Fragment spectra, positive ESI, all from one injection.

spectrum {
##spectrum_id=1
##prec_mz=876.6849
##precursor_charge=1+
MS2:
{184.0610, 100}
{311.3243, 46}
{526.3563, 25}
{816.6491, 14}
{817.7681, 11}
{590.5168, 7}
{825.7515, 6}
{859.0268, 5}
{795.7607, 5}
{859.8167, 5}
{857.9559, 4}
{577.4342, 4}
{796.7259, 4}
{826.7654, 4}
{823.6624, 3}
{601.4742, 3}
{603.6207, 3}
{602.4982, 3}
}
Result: Likely the lipid PC O-44:6 (C52H94NO7P, [M+H]+). This scan alone may not settle the call. RT = 1430 s

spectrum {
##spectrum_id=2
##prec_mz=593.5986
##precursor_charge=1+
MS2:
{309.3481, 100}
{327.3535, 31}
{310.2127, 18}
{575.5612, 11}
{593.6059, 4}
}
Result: The ion is C38H77N2O2+. This scan alone may not settle the call. Much of the strong signal is not assigned to this ion. RT = 1436 s

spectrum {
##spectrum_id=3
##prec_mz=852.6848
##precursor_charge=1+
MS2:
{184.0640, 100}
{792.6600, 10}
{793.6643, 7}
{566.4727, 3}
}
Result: Tentatively the lipid PC 42:2 (C50H96NO8P, [M+H-H2O]+). This scan alone may not settle the call. RT = 1438 s

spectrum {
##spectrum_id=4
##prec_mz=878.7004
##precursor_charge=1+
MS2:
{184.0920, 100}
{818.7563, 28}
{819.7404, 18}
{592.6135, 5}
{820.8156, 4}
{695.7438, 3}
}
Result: Best ion formula, uncertain: C52H97NO7P+. This scan alone may not settle the call. Much of the strong signal is not assigned to this ion. RT = 1440 s

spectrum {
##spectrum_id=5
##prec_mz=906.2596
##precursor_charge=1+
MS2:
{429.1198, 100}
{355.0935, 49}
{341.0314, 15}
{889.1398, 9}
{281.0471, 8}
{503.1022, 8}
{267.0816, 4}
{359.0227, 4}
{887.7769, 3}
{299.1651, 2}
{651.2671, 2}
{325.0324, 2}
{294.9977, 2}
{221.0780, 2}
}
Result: Reads as siloxane background ion. This scan alone may not settle the call. RT = 1457 s

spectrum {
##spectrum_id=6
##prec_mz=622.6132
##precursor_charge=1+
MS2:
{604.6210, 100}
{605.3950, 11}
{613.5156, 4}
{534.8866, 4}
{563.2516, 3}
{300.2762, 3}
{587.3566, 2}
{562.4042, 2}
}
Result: The ion is C40H80NO3+. This scan alone may not settle the call. Much of the strong signal is not assigned to this ion. RT = 1476 s

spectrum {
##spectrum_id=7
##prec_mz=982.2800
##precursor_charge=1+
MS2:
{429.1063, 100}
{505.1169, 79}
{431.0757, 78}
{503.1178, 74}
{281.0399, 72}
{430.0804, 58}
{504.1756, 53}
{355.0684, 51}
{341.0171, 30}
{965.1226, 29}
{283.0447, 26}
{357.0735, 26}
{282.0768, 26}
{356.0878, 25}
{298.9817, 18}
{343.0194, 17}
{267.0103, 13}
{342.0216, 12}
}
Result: Best ion formula, uncertain: C43H52NO25+. This scan alone may not settle the call. RT = 1477 s

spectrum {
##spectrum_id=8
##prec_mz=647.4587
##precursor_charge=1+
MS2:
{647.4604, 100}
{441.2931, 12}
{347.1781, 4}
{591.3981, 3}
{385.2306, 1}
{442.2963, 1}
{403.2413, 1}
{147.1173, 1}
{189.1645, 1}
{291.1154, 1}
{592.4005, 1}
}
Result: Losses from the precursor: C4H8 to 591.3981. [M+H]+ of C42H63O3P; best candidate, uncertain: Irgafos 168, CC(C)(C)c1ccc(OP(Oc2ccc(C(C)(C)C)cc2C(C)(C)C)Oc2ccc(C(C)(C)C)cc2C(C)(C)C)c(C(C)(C)C)c1. Class: Benzene and substituted derivatives. RT = 1481 s.
Ranked candidates for C42H63O3P [M+H]+: Irgafos 168, CC(C)(C)c1ccc(OP(Oc2ccc(C(C)(C)C)cc2C(C)(C)C)Oc2ccc(C(C)(C)C)cc2C(C)(C)C)c(C(C)(C)C)c1, p=61% | tris(3,5-ditert-butylphenyl) phosphite, CC(C)(C)c1cc(OP(Oc2cc(C(C)(C)C)cc(C(C)(C)C)c2)Oc2cc(C(C)(C)C)cc(C(C)(C)C)c2)cc(C(C)(C)C)c1, p=7% | something else, p=32%

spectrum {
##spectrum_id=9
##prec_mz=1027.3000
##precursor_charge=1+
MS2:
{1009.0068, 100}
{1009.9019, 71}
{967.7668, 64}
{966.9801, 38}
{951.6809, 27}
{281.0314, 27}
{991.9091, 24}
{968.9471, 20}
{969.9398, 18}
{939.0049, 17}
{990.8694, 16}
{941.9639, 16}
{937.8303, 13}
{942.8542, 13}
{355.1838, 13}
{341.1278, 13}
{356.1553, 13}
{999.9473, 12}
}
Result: Reads as siloxane background ion. This scan alone may not settle the call. RT = 1482 s

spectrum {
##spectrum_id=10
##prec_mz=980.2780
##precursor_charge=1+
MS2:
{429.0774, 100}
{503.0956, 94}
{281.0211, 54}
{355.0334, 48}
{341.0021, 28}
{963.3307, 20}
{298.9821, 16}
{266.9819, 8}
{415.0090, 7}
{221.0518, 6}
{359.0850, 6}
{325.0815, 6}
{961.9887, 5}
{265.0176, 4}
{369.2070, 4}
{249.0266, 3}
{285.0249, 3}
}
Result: Reads as siloxane background ion. This scan alone may not settle the call. RT = 1487 s

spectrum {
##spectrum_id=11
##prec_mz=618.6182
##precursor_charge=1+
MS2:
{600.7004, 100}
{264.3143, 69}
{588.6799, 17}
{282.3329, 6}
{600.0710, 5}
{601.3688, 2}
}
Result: The ion is C41H80NO2+. This scan alone may not settle the call. Much of the strong signal is not assigned to this ion. RT = 1495 s

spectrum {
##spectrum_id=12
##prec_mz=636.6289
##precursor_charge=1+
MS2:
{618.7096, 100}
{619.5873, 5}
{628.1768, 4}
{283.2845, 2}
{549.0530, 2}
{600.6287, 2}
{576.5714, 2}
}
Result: Best ion formula, uncertain: C41H82NO3+. This scan alone may not settle the call. Much of the strong signal is not assigned to this ion. RT = 1496 s

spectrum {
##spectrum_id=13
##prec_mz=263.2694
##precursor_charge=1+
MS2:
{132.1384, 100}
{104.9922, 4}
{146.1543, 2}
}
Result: Best ion formula, uncertain: C14H35N2O2+. RT = 1498 s

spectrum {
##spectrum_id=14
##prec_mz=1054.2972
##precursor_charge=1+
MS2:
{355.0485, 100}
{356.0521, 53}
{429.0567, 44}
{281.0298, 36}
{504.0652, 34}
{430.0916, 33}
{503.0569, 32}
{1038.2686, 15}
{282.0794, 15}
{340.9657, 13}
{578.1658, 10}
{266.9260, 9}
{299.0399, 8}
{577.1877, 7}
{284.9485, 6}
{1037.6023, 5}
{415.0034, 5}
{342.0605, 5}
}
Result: Reads as siloxane background ion. This scan alone may not settle the call. RT = 1505 s

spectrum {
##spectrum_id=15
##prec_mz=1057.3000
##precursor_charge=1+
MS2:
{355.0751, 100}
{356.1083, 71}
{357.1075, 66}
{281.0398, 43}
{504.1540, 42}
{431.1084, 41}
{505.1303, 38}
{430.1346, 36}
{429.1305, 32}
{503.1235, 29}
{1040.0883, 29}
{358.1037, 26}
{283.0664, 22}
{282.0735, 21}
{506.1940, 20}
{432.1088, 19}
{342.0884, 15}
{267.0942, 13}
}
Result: Reads as siloxane background ion. This scan alone may not settle the call. RT = 1506 s

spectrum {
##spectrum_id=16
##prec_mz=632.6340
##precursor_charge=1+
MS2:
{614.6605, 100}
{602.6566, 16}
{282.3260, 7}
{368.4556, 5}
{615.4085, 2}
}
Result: Reads as inorganic or metal-containing ion. RT = 1518 s

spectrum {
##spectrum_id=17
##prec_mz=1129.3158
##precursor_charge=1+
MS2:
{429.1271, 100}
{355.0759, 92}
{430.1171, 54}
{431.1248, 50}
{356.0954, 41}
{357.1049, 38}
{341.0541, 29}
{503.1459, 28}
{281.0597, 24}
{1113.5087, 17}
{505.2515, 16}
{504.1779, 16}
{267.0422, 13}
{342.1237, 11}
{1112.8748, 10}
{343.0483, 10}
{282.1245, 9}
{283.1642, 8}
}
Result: Reads as siloxane background ion. This scan alone may not settle the call. RT = 1529 s

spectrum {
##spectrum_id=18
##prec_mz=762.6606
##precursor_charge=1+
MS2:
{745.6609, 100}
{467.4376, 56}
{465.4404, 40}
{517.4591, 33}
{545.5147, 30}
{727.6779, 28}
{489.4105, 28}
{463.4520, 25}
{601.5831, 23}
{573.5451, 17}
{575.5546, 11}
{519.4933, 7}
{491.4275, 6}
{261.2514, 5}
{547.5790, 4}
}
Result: The ion is C47H88NO6+. This scan alone may not settle the call. RT = 1536 s

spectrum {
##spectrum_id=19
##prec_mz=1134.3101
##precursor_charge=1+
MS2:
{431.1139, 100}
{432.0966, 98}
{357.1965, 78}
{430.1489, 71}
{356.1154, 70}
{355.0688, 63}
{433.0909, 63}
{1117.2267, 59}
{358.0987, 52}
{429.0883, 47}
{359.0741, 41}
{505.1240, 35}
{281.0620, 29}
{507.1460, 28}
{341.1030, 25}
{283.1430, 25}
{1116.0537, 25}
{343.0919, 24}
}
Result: Reads as siloxane background ion. This scan alone may not settle the call. RT = 1536 s

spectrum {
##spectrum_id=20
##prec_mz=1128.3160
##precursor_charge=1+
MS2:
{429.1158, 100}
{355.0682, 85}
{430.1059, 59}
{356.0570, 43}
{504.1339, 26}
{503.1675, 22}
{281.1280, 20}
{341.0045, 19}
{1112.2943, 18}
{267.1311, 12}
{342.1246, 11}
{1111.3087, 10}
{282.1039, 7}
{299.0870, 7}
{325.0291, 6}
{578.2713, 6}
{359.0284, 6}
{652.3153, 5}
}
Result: Reads as siloxane background ion. This scan alone may not settle the call. RT = 1538 s

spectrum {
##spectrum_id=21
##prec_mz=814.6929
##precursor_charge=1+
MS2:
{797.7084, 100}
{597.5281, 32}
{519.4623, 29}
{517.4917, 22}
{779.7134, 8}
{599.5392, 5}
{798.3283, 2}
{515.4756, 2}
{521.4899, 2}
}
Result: Best ion formula, uncertain: C51H92NO6+. This scan alone may not settle the call. Much of the strong signal is not assigned to this ion. RT = 1546 s

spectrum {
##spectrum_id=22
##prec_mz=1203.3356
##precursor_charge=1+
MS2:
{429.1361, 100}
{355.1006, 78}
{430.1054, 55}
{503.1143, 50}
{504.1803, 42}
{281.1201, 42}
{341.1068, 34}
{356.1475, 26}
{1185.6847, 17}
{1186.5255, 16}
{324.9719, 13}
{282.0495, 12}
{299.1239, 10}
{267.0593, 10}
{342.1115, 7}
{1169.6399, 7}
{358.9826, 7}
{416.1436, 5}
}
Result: Reads as siloxane background ion. This scan alone may not settle the call. RT = 1557 s

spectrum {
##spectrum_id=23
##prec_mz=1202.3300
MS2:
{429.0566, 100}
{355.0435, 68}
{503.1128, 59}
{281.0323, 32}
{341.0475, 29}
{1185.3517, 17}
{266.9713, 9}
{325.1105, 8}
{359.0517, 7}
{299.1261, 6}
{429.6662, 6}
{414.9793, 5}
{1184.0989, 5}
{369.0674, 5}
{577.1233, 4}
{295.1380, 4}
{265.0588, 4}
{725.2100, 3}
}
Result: Reads as siloxane background ion. This scan alone may not settle the call. RT = 1557 s

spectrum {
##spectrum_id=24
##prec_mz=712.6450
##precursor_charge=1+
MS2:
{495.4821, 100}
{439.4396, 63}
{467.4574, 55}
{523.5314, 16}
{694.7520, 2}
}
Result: The ion is C43H86NO6+. This scan alone may not settle the call. RT = 1558 s

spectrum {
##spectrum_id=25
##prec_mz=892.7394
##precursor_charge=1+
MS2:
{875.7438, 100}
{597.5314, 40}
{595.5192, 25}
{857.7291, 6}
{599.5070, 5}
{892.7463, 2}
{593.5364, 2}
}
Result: Best ion formula, uncertain: C57H98NO6+. This scan alone may not settle the call. RT = 1561 s

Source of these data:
MS platform: LTQ Velos ETD
Method: LC-MS/MS lipidomics, positive mode
Run type: pooled QC
Title: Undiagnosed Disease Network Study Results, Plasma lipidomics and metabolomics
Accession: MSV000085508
